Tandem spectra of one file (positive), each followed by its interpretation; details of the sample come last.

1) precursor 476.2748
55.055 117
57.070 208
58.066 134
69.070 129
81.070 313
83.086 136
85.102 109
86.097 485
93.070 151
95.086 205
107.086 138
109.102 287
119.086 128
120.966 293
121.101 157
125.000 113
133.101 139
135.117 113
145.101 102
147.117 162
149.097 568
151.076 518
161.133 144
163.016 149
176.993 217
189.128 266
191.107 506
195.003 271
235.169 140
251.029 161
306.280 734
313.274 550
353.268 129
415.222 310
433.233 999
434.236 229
Likely the lipid LPE 16:0 (C21H44NO7P, [M+Na]+). Elutes at 304 s.
Fragment ions: 433.233 C19H39NaO7P+ loss of C2H5N; 415.222 C19H37NaO6P+ loss of C2H7NO; 353.268 C19H38NaO4+; 313.274 C19H37O3+; 306.280 C20H36NO+; 251.029 C6H13NaO7P+; 235.169 C15H23O2+; 195.003 C3H9NaO6P+; 191.107 C12H15O2+; 189.128 C13H17O+; 176.993 C3H7NaO5P+; 161.133 C12H17+; 151.076 C9H11O2+; 149.097 C10H13O+; 147.117 C11H15+; 145.101 C11H13+; 135.117 C10H15+; 133.101 C10H13+; 119.086 C9H11+; 109.102 C8H13+; 107.086 C8H11+; 95.086 C7H11+; 93.070 C7H9+; 86.097 C5H12N+; 85.102 C6H13+; 83.086 C6H11+; 81.070 C6H9+; 69.070 C5H9+; 58.066 C3H8N+; 57.070 C4H9+; 55.055 C4H7+

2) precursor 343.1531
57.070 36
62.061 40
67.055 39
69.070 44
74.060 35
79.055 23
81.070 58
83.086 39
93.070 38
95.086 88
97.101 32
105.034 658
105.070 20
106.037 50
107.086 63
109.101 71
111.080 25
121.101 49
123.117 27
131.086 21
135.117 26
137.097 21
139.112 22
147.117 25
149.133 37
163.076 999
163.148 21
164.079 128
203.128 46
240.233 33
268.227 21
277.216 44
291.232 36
[M+H]+ of C20H22O5; best candidate, uncertain: Di(propylene glycol) dibenzoate, CC(COCC(C)OC(=O)c1ccccc1)OC(=O)c1ccccc1. Class: Benzene and substituted derivatives. Elutes at 304 s.
Ranked candidates for C20H22O5 [M+H]+: Di(propylene glycol) dibenzoate, CC(COCC(C)OC(=O)c1ccccc1)OC(=O)c1ccccc1: 0.57; 2-(2-benzoyloxypropoxy)propyl benzoate, CC(COC(=O)c1ccccc1)OCC(C)OC(=O)c1ccccc1: 0.11; 3-(3-benzoyloxypropoxy)propyl benzoate, O=C(OCCCOCCCOC(=O)c1ccccc1)c1ccccc1: 0.10; 2-(1-benzoyloxypropan-2-yloxy)propyl benzoate, CC(COC(=O)c1ccccc1)OC(C)COC(=O)c1ccccc1: 0.09; something else: 0.13
Fragment ions: 163.076 C10H11O2+; 109.101 C8H13+; 107.086 C8H11+; 105.034 C7H5O+; 95.086 C7H11+; 81.070 C6H9+; 69.070 C5H9+

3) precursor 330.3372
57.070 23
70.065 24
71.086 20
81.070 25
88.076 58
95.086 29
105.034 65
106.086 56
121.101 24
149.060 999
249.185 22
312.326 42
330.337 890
C20H44NO2+; most likely C20H40O2 as [M+NH4]+. No structure assigned. Elutes at 305 s.

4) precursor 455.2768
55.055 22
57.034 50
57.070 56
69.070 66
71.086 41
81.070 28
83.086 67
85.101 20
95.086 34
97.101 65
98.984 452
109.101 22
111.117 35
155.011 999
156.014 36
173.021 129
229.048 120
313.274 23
A weak lead: LPG O-15:1, C21H43O8P, [M+H]+. Elutes at 306 s.
Fragment ions: 229.048 C6H14O7P+; 173.021 C3H10O6P+; 155.011 C3H8O5P+; 98.984 H4O4P+; 97.101 C7H13+; 83.086 C6H11+; 71.086 C5H11+; 69.070 C5H9+; 57.070 C4H9+; 57.034 C3H5O+

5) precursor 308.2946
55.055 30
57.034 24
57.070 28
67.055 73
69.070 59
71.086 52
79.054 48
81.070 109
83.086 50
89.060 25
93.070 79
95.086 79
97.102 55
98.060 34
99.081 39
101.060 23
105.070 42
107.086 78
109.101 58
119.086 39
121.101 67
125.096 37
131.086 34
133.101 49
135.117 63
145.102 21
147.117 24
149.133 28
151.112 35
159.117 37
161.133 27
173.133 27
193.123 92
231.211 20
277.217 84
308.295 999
A weak lead: FA 20:2 amide, C20H37NO, [M+H]+. This scan alone may not settle the call. Elutes at 307 s.
Fragment ions: 308.295 C20H38NO+ precursor; 231.211 C17H27+ loss of C3H11NO; 161.133 C12H17+; 159.117 C12H15+; 151.112 C10H15O+; 149.133 C11H17+; 147.117 C11H15+; 145.102 C11H13+; 135.117 C10H15+; 133.101 C10H13+; 131.086 C10H11+; 125.096 C8H13O+; 119.086 C9H11+; 109.101 C8H13+; 107.086 C8H11+; 105.070 C8H9+; 99.081 C6H11O+; 98.060 C5H8NO+; 97.102 C7H13+; 95.086 C7H11+; 93.070 C7H9+; 83.086 C6H11+; 81.070 C6H9+; 79.054 C6H7+; 71.086 C5H11+; 69.070 C5H9+; 67.055 C5H7+; 57.070 C4H9+; 57.034 C3H5O+; 55.055 C4H7+

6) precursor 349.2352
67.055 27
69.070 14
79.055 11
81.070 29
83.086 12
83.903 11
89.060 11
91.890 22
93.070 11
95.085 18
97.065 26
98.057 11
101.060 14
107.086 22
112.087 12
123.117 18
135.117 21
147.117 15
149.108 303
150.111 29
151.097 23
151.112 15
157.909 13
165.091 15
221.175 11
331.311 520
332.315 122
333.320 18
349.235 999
Tentative composition C19H34NaO4+. This scan alone may not settle the call. Elutes at 308 s.

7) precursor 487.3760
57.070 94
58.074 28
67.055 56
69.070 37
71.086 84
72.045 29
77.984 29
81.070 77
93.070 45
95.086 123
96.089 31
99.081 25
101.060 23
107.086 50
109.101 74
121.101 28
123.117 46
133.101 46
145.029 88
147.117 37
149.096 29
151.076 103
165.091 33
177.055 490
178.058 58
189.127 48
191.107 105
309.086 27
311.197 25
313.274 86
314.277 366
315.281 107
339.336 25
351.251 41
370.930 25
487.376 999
Low-mass fragments fit 165.091 C10H13O2+, 151.076 C9H11O2+, 149.096 C10H13O+, 147.117 C11H15+, 133.101 C10H13+, 123.117 C9H15+, 109.101 C8H13+, 107.086 C8H11+, 99.081 C6H11O+, 95.086 C7H11+, 93.070 C7H9+, 81.070 C6H9+, 72.045 C3H6NO+, 71.086 C5H11+, 69.070 C5H9+, 67.055 C5H7+, 57.070 C4H9+. Formula: undetermined. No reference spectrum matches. Elutes at 310 s.

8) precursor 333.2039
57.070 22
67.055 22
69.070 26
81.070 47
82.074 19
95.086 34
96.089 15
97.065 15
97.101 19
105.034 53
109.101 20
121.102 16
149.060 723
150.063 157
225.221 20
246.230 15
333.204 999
Tentative composition C18H30NaO4+. This spectrum alone may not be enough to confirm it. Elutes at 310 s.
Fragment ions: 333.204 C18H30NaO4+ precursor; 149.060 C9H9O2+; 105.034 C7H5O+; 95.086 C7H11+; 81.070 C6H9+

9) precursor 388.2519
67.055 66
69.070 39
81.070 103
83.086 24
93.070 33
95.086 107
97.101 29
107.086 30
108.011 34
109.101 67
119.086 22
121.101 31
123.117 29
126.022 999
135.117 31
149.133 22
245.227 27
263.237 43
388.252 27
Likely the lipid FA 18:2 amide of taurine (C20H37NO4S, [M+H]+). Elutes at 311 s.
Fragment ions: 388.252 C20H38NO4S+ precursor; 263.237 C18H31O+; 126.022 C2H8NO3S+; 109.101 C8H13+; 95.086 C7H11+; 81.070 C6H9+; 67.055 C5H7+

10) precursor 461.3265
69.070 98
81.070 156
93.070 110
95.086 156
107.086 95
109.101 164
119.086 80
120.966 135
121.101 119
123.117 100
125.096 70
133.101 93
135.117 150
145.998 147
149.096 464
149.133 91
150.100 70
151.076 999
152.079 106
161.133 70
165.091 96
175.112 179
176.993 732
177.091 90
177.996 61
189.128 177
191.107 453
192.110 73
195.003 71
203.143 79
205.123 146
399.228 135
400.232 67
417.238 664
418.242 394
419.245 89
C28H45O5+; most likely C28H44O5 as [M+H]+. No structure assigned. Elutes at 312 s.
Fragment ions: 205.123 C13H17O2+; 203.143 C14H19O+; 191.107 C12H15O2+; 189.128 C13H17O+; 177.091 C11H13O2+; 175.112 C12H15O+; 165.091 C10H13O2+; 161.133 C12H17+; 151.076 C9H11O2+; 149.133 C11H17+; 149.096 C10H13O+; 135.117 C10H15+; 133.101 C10H13+; 125.096 C8H13O+; 123.117 C9H15+; 119.086 C9H11+; 109.101 C8H13+; 107.086 C8H11+; 95.086 C7H11+; 93.070 C7H9+; 81.070 C6H9+; 69.070 C5H9+

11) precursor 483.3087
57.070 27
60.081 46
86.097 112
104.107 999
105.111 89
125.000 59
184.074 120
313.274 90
Low-mass fragments fit 104.107 C5H14NO+, 86.097 C5H12N+. Possible markers: 104.107 (choline). Formula: undetermined. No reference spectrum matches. Elutes at 312 s.

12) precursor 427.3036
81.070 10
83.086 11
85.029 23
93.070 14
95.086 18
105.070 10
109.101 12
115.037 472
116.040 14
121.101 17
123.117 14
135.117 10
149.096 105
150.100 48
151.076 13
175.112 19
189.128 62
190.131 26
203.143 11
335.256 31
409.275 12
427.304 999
Tentative composition C22H44NaO6+. Elutes at 312 s.
Fragment ions: 427.304 C22H44NaO6+ precursor; 335.256 C19H36NaO3+ loss of C3H8O3; 189.128 C13H17O+; 175.112 C12H15O+; 149.096 C10H13O+; 115.037 C3H8NaO3+; 85.029 C4H5O2+

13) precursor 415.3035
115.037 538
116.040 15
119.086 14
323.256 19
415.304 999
C21H44NaO6+; most likely C21H44O6 as [M+Na]+. No structure assigned. This scan alone may not settle the call. Elutes at 313 s.
Fragment ions: 415.304 C21H44NaO6+ precursor; 115.037 C3H8NaO3+

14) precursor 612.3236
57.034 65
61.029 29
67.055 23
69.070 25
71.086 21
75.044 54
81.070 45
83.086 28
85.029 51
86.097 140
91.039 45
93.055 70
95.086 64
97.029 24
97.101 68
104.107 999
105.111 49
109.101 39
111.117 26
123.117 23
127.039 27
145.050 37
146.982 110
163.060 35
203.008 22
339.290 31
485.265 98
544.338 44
Low-mass fragments fit 104.107 C5H14NO+, 97.101 C7H13+, 95.086 C7H11+, 93.055 C3H9O3+, 86.097 C5H12N+, 85.029 C4H5O2+, 75.044 C3H7O2+, 57.034 C3H5O+. Possible markers: 104.107 (choline). Formula: undetermined. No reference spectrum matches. Elutes at 314 s.

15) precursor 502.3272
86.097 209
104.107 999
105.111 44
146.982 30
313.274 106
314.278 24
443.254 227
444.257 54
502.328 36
C24H50NNaO6P+; most likely C24H50NO6P as [M+Na]+. No structure assigned. Class: Glycerophospholipids. Elutes at 315 s.
Fragment ions: 502.328 C24H50NNaO6P+ precursor; 443.254 C21H41NaO6P+ loss of C3H9N; 313.274 C19H37O3+; 104.107 C5H14NO+; 86.097 C5H12N+

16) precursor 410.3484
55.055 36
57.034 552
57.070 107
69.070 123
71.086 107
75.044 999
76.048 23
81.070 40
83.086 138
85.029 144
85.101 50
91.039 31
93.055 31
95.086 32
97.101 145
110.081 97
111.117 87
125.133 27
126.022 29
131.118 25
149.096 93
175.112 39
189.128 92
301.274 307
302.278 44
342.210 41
[M+NH4]+ of C21H44O6; a weak lead is 3-[2-[2-(2-dodecoxyethoxy)ethoxy]ethoxy]propane-1,2-diol, CCCCCCCCCCCCOCCOCCOCCOCC(O)CO or something close to it. Elutes at 315 s.
Fragment ions: 301.274 C18H37O3+; 189.128 C13H17O+; 149.096 C10H13O+; 111.117 C8H15+; 97.101 C7H13+; 85.101 C6H13+; 85.029 C4H5O2+; 83.086 C6H11+; 81.070 C6H9+; 75.044 C3H7O2+; 71.086 C5H11+; 69.070 C5H9+; 57.070 C4H9+; 57.034 C3H5O+

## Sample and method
Organism: Mus musculus
Mass spectrometer: Q Exactive
Study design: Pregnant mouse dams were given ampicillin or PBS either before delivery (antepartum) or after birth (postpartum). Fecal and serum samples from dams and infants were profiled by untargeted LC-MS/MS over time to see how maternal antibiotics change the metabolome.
Material: feces
Method: C18 positive mode DDA Q Exactive
Data set: Maternal Infant Mouse Antibiotics
Tags: antibiotics, milk
